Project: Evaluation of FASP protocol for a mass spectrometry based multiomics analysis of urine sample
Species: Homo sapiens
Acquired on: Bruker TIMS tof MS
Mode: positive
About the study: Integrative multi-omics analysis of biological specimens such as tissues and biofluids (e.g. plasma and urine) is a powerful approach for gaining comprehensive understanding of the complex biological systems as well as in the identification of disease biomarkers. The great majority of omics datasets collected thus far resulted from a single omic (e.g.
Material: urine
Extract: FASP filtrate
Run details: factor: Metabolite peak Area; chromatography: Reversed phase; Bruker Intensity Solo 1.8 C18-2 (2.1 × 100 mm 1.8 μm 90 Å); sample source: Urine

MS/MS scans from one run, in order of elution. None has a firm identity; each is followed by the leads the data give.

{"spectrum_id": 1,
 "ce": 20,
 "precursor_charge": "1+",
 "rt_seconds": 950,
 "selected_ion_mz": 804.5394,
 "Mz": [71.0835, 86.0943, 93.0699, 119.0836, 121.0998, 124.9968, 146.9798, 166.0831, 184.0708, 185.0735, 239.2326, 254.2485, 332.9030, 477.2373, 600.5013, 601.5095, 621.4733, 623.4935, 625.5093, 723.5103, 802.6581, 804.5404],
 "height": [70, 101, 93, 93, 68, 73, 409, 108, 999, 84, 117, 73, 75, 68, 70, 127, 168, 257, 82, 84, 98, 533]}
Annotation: A weak lead: PC 38:7, C46H78NO8P, [M+H]+. A better scan would help confirm this.
Peak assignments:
804.5404 precursor
477.2373 C26H38O6P+
254.2485 C16H32NO+
184.0708 C5H15NO4P+
121.0998 C9H13+
119.0836 C9H11+
93.0699 C7H9+
86.0943 C5H12N+
71.0835 C5H11+

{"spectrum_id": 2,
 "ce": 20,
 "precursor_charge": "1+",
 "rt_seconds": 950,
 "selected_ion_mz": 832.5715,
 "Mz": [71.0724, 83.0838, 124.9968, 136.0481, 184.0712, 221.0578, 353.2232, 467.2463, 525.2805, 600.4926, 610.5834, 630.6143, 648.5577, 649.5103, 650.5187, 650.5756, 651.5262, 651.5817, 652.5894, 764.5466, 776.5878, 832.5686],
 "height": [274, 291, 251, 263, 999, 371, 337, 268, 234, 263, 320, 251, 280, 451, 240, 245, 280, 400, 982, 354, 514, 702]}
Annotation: Ion formula probably C46H84NNaO8P+. A better scan would help confirm this.
Peak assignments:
832.5686 precursor
83.0838 C6H11+

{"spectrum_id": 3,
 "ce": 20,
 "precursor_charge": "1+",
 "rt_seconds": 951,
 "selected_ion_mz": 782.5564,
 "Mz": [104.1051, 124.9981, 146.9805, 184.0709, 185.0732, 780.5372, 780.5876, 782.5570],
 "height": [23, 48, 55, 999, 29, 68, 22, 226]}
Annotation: Ion formula probably C44H81NO8P+. Likely class: Glycerophospholipids.
Peak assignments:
782.5570 precursor
184.0709 C5H15NO4P+
124.9981 C2H6O4P+

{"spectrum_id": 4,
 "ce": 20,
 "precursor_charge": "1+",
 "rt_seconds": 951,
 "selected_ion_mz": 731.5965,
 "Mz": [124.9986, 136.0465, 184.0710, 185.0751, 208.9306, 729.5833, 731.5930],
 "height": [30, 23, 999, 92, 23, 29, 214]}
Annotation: Composition C41H84N2O6P+; not identified further. A better scan would help confirm this.
Peak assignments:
184.0710 C5H15NO4P+

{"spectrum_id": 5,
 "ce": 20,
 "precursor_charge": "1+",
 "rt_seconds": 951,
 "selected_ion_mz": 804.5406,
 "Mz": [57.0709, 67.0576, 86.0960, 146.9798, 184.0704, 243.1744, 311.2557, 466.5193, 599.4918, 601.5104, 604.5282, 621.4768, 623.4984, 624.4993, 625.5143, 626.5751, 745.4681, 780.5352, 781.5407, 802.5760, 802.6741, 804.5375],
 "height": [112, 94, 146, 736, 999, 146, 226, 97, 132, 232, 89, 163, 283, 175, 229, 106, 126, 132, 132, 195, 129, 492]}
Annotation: Composition C44H80NNaO8P+; not identified further. Likely class: Glycerophospholipids. A better scan would help confirm this.
Peak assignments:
745.4681 C41H71NaO8P+ loss of C3H9N
243.1744 C17H23O+
146.9798 C2H5NaO4P+
86.0960 C5H12N+
57.0709 C4H9+

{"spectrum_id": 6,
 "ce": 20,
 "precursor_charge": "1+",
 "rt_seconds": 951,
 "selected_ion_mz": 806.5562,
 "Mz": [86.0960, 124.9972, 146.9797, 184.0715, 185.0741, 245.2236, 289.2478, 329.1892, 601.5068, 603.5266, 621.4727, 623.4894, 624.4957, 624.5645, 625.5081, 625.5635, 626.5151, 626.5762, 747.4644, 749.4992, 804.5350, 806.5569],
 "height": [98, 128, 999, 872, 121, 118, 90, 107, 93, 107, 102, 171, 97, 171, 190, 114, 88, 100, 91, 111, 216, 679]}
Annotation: Composition C46H81NO8P+; not identified further. Likely class: Glycerophospholipids. A better scan would help confirm this.
Peak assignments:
806.5569 precursor
749.4992 C43H74O8P+ loss of C3H7N
289.2478 C20H33O+
245.2236 C18H29+
184.0715 C5H15NO4P+
86.0960 C5H12N+

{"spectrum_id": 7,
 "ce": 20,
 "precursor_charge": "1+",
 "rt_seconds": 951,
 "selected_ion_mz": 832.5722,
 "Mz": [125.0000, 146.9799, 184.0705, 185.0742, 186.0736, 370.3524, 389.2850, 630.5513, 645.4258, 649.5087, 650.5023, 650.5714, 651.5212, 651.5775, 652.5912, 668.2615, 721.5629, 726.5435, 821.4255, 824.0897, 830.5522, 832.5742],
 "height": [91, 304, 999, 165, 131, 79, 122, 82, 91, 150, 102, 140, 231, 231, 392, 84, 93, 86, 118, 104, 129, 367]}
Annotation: Ion formula probably C46H84NNaO8P+. A better scan would help confirm this.
Peak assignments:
832.5742 precursor
146.9799 C2H5NaO4P+

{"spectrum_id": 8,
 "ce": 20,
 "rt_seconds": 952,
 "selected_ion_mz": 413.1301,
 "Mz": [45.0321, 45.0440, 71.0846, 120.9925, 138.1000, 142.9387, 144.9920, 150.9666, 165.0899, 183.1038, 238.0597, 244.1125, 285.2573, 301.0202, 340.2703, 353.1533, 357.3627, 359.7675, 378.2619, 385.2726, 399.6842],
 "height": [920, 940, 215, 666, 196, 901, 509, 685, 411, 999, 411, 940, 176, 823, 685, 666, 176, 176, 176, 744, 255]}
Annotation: Low-mass fragments fit 71.0846 C5H11+, 45.0321 C2H5O+. No confident formula. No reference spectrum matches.

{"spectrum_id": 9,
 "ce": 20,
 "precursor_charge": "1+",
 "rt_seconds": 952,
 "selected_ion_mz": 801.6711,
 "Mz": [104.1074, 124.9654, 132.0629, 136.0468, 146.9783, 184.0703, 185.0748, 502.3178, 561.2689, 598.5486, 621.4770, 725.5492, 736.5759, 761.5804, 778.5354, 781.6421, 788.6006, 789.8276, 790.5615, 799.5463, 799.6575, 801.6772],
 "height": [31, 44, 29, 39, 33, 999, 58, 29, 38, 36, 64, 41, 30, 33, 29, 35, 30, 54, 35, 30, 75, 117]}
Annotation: A weak lead: SM 41:2;O2, C46H91N2O6P, [M+H]+. The selected precursor is its M+2 isotope peak.

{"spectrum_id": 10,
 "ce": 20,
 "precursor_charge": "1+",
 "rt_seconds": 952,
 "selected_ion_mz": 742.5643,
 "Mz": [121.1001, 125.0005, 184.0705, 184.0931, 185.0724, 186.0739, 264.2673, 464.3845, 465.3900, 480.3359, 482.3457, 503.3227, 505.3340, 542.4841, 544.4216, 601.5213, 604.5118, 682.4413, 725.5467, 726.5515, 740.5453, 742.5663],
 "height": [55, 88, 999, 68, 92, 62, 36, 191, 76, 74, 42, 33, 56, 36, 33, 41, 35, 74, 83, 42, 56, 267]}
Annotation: Likely the lipid PC O-34:3 (C42H80NO7P, [M+H]+).
Peak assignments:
742.5663 precursor
725.5467 C42H78O7P+ loss of NH3
601.5213 C39H69O4+ loss of C3H12NO3P
464.3845 C25H55NO4P+
184.0705 C5H15NO4P+
125.0005 C2H6O4P+
121.1001 C9H13+

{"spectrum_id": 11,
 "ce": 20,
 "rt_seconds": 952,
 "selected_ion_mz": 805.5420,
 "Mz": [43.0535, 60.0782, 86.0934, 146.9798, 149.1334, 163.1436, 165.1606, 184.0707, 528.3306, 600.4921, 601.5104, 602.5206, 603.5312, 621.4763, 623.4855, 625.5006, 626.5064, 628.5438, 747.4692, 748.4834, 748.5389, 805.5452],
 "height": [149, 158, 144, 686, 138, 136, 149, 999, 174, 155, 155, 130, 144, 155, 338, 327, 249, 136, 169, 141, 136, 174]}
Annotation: Low-mass fragments fit 149.1334 C11H17+, 43.0535 C3H7+. No confident formula. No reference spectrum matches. The spectrum may be mixed.

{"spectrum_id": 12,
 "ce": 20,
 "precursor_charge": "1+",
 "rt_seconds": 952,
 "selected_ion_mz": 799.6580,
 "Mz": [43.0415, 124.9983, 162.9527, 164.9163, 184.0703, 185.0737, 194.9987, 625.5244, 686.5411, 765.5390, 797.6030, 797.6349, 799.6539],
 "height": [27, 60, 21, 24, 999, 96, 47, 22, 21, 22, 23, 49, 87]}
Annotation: Likely the lipid SM 41:2;O2 (C46H91N2O6P, [M+H]+).
Peak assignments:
184.0703 C5H15NO4P+

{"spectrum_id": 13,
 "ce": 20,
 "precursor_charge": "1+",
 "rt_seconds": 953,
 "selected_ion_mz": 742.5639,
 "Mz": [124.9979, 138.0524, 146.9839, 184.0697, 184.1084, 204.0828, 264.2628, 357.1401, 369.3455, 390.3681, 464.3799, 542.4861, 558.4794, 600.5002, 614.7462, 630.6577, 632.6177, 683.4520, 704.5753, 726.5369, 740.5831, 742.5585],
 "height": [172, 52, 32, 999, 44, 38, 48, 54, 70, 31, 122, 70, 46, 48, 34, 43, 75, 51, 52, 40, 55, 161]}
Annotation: Ion formula probably C42H81NO7P+. A better scan would help confirm this.

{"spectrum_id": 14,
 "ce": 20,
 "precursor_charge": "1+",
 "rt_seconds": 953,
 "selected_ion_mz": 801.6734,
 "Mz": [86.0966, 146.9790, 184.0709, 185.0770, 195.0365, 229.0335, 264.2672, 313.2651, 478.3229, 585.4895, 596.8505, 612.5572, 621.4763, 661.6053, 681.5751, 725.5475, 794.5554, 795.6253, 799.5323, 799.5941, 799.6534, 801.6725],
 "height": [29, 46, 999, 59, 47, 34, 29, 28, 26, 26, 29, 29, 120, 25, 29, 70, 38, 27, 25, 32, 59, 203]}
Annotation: Likely the lipid SM 41:2;O2 (C46H91N2O6P, [M+H]+). The selected precursor is its M+2 isotope peak. The spectrum may be mixed.

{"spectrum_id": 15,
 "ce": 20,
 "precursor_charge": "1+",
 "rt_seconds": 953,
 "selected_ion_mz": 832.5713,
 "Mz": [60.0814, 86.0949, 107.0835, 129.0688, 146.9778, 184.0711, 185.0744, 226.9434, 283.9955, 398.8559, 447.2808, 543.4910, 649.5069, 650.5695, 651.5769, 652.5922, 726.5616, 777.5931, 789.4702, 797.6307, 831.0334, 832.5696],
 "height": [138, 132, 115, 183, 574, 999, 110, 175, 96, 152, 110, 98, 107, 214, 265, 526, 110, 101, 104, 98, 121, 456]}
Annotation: Ion formula probably C46H84NNaO8P+. A better scan would help confirm this.
Peak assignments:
832.5696 precursor
129.0688 C10H9+
86.0949 C5H12N+
60.0814 C3H10N+

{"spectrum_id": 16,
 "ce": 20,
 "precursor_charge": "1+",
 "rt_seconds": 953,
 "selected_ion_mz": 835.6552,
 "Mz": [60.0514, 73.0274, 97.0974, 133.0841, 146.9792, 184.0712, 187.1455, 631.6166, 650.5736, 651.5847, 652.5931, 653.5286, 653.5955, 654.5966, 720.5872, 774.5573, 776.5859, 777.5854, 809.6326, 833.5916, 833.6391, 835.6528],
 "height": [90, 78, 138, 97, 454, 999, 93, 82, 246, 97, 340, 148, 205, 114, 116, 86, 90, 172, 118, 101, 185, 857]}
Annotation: Ion formula probably C47H93N2NaO6P+. A better scan would help confirm this.
Peak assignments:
835.6528 precursor
777.5854 C43H83N2NaO6P+ loss of C4H10
776.5859 C44H84NNaO6P+ loss of C3H9N
73.0274 C3H5O2+

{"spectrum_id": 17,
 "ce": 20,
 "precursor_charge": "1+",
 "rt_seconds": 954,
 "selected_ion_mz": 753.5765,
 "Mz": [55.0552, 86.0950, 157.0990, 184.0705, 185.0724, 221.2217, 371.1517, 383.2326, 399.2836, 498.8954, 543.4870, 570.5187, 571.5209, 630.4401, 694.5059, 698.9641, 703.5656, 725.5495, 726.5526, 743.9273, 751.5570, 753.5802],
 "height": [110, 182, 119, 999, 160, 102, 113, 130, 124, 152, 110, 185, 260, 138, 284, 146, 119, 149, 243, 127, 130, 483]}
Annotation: Ion formula probably C41H83N2NaO6P+. This ion alone may not settle the call.
Peak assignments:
753.5802 precursor
725.5495 C39H79N2NaO6P+ loss of C2H4
694.5059 C38H74NNaO6P+ loss of C3H9N
86.0950 C5H12N+
55.0552 C4H7+

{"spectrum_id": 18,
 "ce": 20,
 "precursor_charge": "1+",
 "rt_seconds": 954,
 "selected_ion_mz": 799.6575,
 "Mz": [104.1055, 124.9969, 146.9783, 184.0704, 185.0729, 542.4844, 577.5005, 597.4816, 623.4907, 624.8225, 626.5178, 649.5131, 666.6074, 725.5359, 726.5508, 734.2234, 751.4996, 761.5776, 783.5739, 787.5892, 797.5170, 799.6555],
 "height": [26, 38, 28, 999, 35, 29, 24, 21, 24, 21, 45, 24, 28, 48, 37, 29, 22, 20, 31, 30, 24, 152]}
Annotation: Likely the lipid SM 41:2;O2 (C46H91N2O6P, [M+H]+).
Peak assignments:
799.6555 precursor
184.0704 C5H15NO4P+

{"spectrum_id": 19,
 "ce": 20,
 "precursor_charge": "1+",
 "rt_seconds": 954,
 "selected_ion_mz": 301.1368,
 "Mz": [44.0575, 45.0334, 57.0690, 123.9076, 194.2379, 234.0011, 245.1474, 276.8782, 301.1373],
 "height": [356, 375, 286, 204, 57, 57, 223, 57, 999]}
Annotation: Low-mass fragments fit 57.0690 C4H9+, 45.0334 C2H5O+. No confident formula. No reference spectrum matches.

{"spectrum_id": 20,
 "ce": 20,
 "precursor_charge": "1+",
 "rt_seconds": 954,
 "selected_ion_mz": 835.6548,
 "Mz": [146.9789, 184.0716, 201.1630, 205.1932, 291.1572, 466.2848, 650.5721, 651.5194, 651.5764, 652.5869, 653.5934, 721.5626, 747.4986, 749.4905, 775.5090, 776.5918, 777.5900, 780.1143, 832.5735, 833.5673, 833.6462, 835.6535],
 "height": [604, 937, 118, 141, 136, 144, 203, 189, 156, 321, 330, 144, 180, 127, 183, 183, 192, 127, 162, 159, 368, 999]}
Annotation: Ion formula probably C47H93N2NaO6P+. A better scan would help confirm this. The spectrum may be mixed.
Peak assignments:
835.6535 precursor
777.5900 C43H83N2NaO6P+ loss of C4H10
776.5918 C44H84NNaO6P+ loss of C3H9N
201.1630 C15H21+

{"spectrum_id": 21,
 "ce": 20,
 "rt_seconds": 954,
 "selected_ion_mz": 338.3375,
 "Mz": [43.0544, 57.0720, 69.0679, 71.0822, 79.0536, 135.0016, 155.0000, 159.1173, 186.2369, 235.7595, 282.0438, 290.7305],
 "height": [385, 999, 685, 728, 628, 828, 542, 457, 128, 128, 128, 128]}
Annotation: Low-mass fragments fit 69.0679 C5H9+, 43.0544 C3H7+. No confident formula. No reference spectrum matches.

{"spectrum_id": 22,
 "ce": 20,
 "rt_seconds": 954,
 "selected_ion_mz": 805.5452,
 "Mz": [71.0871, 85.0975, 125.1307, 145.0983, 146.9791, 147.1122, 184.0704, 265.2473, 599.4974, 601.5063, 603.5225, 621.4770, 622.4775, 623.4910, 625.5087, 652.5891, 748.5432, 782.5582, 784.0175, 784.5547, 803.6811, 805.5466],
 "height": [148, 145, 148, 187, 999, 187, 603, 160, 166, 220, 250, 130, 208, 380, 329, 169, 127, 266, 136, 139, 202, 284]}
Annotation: Low-mass fragments fit 125.1307 C9H17+. No confident formula. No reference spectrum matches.
